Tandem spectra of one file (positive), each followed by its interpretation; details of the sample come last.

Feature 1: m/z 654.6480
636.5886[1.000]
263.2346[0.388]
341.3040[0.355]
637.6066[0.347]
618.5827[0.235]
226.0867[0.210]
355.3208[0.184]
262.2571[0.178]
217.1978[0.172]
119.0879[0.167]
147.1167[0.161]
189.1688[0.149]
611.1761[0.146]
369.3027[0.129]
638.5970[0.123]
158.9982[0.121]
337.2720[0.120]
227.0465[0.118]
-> Likely inorganic or metal-containing ion. A better scan would help confirm this. Retention time: 6.9 min.

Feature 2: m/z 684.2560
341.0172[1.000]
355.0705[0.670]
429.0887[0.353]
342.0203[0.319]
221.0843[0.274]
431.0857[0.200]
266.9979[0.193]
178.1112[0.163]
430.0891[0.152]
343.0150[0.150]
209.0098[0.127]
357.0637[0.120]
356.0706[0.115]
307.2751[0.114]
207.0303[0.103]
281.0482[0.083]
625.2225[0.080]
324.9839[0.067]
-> Likely siloxane background ion. Retention time: 7.0 min.

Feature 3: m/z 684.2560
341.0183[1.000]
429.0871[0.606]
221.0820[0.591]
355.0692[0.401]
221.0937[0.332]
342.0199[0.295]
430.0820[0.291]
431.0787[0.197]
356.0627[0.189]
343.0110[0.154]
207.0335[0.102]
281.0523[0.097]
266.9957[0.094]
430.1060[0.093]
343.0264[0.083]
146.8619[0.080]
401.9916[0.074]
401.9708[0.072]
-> Likely siloxane background ion. Retention time: 7.0 min.

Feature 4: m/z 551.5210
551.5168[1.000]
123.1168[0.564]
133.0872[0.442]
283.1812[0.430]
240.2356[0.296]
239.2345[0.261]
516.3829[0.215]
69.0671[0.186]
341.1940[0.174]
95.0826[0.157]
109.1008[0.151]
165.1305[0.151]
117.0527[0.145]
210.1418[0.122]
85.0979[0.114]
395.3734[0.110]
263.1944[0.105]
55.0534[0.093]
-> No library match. Formula: undetermined. Retention time: 7.0 min.

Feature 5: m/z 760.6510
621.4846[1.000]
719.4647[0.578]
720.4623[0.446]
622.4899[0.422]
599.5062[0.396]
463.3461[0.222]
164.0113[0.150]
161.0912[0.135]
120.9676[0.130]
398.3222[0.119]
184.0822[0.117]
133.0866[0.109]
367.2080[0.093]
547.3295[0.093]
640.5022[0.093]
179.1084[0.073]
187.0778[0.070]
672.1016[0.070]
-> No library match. Formula: undetermined. Retention time: 7.0 min.

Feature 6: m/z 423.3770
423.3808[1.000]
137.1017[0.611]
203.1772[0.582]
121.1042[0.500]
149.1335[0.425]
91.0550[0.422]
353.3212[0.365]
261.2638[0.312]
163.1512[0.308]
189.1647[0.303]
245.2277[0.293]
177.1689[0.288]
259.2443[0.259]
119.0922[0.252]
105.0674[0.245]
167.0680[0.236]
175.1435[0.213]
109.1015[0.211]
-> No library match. Formula: undetermined. Retention time: 7.0 min.

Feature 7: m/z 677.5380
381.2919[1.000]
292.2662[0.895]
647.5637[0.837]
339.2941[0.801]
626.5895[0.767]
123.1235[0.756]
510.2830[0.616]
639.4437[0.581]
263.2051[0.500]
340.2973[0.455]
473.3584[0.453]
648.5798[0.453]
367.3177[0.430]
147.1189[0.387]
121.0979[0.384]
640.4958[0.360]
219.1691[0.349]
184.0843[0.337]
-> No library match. Formula: undetermined. Retention time: 7.0 min.

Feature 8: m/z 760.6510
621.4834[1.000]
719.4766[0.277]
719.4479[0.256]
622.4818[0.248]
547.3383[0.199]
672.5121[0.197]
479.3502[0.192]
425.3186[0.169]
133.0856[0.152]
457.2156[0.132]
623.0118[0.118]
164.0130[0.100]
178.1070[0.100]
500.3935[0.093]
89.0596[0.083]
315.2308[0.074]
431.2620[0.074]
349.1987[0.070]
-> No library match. Formula: undetermined. Retention time: 7.0 min.

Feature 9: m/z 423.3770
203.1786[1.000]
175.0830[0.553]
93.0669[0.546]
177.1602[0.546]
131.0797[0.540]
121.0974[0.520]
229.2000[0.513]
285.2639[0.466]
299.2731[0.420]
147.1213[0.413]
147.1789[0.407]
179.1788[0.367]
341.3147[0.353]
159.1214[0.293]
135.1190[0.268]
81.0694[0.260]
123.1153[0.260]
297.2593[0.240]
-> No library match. Formula: undetermined. Retention time: 7.0 min.

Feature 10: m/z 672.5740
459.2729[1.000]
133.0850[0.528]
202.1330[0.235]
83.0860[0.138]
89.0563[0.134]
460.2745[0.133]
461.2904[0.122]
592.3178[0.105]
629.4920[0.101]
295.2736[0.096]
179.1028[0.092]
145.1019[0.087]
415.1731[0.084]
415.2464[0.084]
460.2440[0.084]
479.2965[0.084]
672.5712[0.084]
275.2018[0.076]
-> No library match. Formula: undetermined. Retention time: 7.0 min.

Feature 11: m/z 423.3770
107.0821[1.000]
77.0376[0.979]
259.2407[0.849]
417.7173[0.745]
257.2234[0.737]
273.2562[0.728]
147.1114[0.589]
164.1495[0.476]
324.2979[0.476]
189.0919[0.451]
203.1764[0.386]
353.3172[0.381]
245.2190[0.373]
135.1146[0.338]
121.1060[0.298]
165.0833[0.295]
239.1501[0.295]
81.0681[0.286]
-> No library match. Formula: undetermined. Retention time: 7.0 min.

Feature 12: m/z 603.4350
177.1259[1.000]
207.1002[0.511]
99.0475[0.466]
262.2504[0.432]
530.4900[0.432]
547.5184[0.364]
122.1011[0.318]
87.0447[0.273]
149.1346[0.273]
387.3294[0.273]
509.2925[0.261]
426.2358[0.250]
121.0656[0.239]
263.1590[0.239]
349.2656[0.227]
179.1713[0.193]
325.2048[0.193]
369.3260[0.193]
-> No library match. Formula: undetermined. Retention time: 7.0 min.

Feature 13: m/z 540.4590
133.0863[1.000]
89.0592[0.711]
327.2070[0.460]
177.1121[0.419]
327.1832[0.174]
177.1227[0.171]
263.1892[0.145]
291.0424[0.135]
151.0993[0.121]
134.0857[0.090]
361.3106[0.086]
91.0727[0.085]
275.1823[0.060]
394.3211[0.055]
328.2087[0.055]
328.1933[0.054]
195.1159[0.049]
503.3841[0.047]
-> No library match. Formula: undetermined. Retention time: 7.1 min.

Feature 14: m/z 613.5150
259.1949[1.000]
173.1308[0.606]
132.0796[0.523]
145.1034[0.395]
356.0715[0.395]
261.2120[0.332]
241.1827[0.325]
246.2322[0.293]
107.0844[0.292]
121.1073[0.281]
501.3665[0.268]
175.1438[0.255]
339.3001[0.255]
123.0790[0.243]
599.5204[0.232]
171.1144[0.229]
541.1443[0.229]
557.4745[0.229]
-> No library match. Formula: undetermined. Retention time: 7.1 min.

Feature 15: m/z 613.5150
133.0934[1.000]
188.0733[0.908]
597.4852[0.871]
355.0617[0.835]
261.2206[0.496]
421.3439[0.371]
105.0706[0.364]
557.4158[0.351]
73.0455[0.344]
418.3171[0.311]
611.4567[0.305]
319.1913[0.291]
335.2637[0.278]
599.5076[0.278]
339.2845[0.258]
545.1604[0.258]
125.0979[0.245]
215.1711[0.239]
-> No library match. Formula: undetermined. Retention time: 7.2 min.

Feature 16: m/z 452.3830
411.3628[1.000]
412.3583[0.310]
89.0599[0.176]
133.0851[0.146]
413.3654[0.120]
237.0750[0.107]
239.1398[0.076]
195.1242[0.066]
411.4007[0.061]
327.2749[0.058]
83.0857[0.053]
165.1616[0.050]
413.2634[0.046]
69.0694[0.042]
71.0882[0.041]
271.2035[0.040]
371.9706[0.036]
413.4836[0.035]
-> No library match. Formula: undetermined. Retention time: 7.2 min.

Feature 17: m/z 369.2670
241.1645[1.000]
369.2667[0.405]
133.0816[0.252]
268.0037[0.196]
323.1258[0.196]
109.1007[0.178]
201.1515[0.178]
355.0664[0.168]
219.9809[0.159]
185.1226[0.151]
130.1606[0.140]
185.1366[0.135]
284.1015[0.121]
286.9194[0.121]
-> Likely siloxane background ion. A better scan would help confirm this. Retention time: 7.2 min.

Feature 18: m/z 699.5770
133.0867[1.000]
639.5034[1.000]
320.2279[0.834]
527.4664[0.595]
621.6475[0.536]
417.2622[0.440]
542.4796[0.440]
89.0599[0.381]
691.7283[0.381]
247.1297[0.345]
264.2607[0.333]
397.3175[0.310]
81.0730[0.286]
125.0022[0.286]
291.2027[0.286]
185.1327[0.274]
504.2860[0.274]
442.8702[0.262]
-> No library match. Formula: undetermined. Retention time: 7.2 min.

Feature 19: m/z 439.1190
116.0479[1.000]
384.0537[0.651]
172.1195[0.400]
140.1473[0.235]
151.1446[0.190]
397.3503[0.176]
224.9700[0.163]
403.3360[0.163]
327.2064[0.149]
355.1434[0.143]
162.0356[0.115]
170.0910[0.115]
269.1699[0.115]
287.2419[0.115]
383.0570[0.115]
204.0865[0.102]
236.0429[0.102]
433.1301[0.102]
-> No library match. Formula: undetermined. Mass differences fit C4H8 to 383.0570. Retention time: 7.2 min.

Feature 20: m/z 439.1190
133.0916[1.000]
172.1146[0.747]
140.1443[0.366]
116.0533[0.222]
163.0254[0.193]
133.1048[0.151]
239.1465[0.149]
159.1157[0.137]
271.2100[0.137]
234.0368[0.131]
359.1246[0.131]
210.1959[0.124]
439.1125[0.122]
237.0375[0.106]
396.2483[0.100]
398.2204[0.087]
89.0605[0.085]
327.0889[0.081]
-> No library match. Formula: undetermined. Retention time: 7.2 min.

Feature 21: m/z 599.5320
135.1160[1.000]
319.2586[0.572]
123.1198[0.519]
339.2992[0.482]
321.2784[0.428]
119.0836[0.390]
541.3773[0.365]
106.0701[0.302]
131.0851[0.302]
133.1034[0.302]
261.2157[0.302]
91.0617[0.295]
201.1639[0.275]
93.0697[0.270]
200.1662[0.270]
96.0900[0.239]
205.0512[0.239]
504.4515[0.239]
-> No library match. Formula: undetermined. Retention time: 7.2 min.

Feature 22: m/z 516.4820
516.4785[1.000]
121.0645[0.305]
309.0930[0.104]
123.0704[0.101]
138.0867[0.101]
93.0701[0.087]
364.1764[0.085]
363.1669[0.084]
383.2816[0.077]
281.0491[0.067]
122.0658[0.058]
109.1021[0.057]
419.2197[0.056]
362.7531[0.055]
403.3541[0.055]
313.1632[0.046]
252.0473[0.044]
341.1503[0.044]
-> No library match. Formula: undetermined. Retention time: 7.2 min.

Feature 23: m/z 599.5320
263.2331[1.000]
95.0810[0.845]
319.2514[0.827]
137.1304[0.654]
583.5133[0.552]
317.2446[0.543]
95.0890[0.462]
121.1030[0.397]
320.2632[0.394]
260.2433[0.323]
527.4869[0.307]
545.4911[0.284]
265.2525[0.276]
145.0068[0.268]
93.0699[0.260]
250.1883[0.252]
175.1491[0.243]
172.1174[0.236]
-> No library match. Formula: undetermined. Retention time: 7.2 min.

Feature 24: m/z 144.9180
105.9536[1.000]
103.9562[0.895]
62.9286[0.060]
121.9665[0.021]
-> Likely inorganic or metal-containing ion. Retention time: 7.2 min.

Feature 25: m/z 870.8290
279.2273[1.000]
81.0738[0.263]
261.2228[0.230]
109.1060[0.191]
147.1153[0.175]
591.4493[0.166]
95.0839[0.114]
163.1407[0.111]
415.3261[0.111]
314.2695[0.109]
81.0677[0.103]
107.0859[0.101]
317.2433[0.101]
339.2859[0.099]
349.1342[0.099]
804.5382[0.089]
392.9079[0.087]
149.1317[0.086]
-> Main product ions: 314.2695 C18H36NO3+, 261.2228 C18H29O+, 107.0859 C8H11+. Best ion formula, uncertain: C57H108NO4+. Much of the strong signal is not assigned to this ion. Retention time: 7.2 min.

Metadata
Acquired on: Xevo TQ MS
Sample: run type: blank
Project: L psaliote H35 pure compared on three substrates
Keywords: Hyperparasite fungi
Accession: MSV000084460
